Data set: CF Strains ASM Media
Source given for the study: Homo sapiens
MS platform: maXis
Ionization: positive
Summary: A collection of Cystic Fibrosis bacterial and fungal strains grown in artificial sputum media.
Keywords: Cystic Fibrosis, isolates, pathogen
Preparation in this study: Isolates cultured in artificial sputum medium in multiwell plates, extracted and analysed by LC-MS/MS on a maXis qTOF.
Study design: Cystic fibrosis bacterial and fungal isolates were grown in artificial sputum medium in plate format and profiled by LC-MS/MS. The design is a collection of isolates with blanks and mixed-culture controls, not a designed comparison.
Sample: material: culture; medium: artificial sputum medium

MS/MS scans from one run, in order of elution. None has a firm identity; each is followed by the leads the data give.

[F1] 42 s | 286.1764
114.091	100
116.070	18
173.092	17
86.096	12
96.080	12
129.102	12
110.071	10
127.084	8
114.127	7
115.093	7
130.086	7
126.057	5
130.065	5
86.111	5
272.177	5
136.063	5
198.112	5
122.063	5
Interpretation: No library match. Tentative formulas, best first: C13H24N3O4+ 0.18. By mass alone: 116.070 C5H10NO2+, 114.127 C7H16N+, 86.096 C5H12N+.

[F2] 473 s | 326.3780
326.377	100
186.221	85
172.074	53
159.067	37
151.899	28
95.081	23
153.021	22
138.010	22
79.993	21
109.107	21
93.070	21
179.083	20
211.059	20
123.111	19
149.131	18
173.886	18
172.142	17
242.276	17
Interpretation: Tentatively Didecyl-dimethylammonium, CCCCCCCCCC[N+](C)(C)CCCCCCCCCC or a related isomer (C22H48N, [M]+). Some main peaks are unassigned, so the spectrum may be mixed.

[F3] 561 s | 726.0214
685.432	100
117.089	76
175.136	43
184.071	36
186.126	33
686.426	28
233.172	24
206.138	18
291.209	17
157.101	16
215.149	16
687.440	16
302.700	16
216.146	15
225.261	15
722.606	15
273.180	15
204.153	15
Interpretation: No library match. No formula scored well. By mass alone: 157.101 C12H13+.

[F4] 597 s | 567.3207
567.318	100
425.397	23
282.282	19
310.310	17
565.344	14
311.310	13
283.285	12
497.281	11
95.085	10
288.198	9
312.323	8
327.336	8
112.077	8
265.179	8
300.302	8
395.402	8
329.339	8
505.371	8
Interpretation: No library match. No formula scored well. By mass alone: 112.077 C6H10NO+, 95.085 C7H11+.

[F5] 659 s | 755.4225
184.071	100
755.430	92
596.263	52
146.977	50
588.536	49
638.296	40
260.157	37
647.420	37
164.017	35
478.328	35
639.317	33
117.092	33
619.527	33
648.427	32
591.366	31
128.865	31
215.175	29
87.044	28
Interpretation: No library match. No formula scored well. By mass alone: 117.092 C6H13O2+, 87.044 C4H7O2+.

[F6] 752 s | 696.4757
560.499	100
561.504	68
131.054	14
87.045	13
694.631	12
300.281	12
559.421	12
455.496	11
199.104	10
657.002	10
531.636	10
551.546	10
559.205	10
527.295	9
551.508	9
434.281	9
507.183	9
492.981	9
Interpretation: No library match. No formula scored well. By mass alone: 87.045 C4H7O2+.

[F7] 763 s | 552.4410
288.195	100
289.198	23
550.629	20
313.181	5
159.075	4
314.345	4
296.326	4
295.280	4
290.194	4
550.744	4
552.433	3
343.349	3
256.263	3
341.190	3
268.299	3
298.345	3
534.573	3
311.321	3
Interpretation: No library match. Tentative formulas, best first: C36H58NO3+ 0.46.
